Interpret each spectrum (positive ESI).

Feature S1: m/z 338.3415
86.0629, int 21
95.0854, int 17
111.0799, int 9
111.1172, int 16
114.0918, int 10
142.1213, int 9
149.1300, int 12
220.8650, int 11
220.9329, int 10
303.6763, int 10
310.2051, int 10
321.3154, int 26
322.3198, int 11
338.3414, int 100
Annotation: Fragments with one fitting formula: 114.0918 C6H12NO+, 111.1172 C8H15+. No confident formula. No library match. RT = 9.3 min

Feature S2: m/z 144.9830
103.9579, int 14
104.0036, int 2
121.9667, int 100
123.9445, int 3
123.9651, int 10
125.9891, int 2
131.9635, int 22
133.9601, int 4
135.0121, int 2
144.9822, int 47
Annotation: Tentative composition C5H2N2NaS+. The call may need more than this one scan. Much of the strong signal is not assigned to this ion. RT = 9.4 min

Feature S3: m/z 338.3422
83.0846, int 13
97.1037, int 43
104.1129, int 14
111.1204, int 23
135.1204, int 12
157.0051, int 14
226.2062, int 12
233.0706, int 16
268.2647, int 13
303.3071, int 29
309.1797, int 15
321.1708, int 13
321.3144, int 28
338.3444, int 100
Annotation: Composition C22H44NO+; not identified further. This scan alone may not settle the call. RT = 9.4 min

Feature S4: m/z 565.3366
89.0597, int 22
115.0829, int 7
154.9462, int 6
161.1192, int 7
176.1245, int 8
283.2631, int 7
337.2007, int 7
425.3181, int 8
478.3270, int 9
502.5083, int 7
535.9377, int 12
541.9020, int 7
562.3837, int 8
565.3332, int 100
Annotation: Fragments with one fitting formula: 89.0597 C4H9O2+. Possible markers: 89.0597 (polyethylene glycol unit). No confident formula. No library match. RT = 9.4 min

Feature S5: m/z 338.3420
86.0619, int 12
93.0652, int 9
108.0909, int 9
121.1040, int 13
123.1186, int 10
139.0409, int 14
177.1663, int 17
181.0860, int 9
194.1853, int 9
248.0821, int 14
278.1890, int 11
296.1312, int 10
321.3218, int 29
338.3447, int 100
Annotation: Composition C22H44NO+; not identified further. This scan alone may not settle the call. RT = 9.4 min

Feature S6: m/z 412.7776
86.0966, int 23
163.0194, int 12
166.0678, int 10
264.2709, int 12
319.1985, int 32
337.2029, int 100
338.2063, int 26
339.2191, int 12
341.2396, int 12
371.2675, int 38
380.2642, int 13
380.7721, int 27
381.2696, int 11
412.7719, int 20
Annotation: Fragments with one fitting formula: 86.0966 C5H12N+. No confident formula. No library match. RT = 9.4 min

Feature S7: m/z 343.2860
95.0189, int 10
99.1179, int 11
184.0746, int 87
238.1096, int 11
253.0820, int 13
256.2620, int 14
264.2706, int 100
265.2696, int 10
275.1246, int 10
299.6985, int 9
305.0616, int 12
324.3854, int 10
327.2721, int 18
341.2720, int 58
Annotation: Fragments with one fitting formula: 99.1179 C7H15+. No confident formula. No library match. RT = 9.5 min

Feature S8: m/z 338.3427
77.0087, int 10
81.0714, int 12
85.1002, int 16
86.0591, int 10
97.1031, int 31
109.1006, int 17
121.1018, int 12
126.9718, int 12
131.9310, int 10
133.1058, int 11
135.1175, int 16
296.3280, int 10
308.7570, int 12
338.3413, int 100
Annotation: Fragments with one fitting formula: 135.1175 C10H15+, 121.1018 C9H13+. No confident formula. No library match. RT = 9.5 min

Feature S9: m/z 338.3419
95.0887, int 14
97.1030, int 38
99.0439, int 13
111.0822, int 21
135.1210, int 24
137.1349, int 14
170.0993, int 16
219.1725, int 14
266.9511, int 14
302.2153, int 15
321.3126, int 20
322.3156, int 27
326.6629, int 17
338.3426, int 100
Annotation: Tentative composition C22H44NO+. This scan alone may not settle the call. Much of the strong signal is not assigned to this ion. RT = 9.5 min

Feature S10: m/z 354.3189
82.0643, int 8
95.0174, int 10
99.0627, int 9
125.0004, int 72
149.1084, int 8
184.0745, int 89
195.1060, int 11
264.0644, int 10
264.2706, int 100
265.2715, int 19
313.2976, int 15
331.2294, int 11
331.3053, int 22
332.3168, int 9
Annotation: Fragments with one fitting formula: 149.1084 C9H13N2+. No confident formula. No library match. RT = 9.5 min

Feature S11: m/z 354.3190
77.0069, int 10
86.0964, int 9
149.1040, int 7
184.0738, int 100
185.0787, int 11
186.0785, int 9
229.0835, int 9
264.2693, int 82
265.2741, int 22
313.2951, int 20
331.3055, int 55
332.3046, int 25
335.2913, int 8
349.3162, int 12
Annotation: Fragments with one fitting formula: 86.0964 C5H12N+. No confident formula. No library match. RT = 9.5 min

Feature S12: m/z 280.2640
81.0713, int 27 = C6H9+
83.0870, int 17 = C6H11+
95.0871, int 26
97.1024, int 12 = C7H13+
109.1021, int 30 = C8H13+
121.1022, int 13 = C9H13+
123.1181, int 13 = C9H15+
128.1080, int 11 = C7H14NO+
163.1490, int 12 = C12H19+
245.2273, int 42 = C18H29+ loss of H2O + NH3
246.2295, int 11
263.2377, int 94 = C18H31O+ loss of NH3
264.2429, int 18
280.2637, int 100 = precursor
Annotation: Probably FA 18:2 amide, C18H33NO, as [M+H]+. Estimated probability 0.77. RT = 9.6 min

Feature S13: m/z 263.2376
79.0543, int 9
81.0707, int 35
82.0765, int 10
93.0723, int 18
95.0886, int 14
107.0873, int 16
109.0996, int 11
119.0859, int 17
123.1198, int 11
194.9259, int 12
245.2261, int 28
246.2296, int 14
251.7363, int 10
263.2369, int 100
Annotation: Fragments with one fitting formula: 119.0859 C9H11+, 81.0707 C6H9+, 79.0543 C6H7+. No confident formula. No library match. RT = 9.6 min

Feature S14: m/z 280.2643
81.0707, int 21 = C6H9+
83.0862, int 15 = C6H11+
95.0865, int 21 = C7H11+
109.1023, int 21 = C8H13+
123.1183, int 14 = C9H15+
135.1184, int 9 = C10H15+
149.1333, int 10 = C11H17+
151.1505, int 9
165.1652, int 13 = C12H21+
245.2283, int 37 = C18H29+ loss of H2O + NH3
246.2317, int 12
263.2380, int 82 = C18H31O+ loss of NH3
264.2418, int 14
280.2644, int 100 = precursor
Annotation: Probably FA 18:2 amide, C18H33NO, as [M+H]+. Estimated probability 0.71. RT = 9.6 min

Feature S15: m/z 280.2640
81.0715, int 19
83.0869, int 17 = C6H11+
95.0861, int 27 = C7H11+
97.1025, int 18 = C7H13+
109.1015, int 16 = C8H13+
114.0917, int 14 = C6H12NO+
123.1173, int 16 = C9H15+
133.1025, int 13 = C10H13+
151.1480, int 13
165.1658, int 13 = C12H21+
245.2282, int 47 = C18H29+ loss of H2O + NH3
263.2386, int 85 = C18H31O+ loss of NH3
264.2409, int 23
280.2642, int 100 = precursor
Annotation: Tentatively the lipid FA 18:2 amide (C18H33NO, [M+H]+). Estimated probability 0.60. RT = 9.6 min

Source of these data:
Sample origin: Mus musculus
Instrument: maXis 4G
Material: portal vein blood plasma
Dose: undiluted
Setting: specific-pathogen-free
Extract: methanol
Study: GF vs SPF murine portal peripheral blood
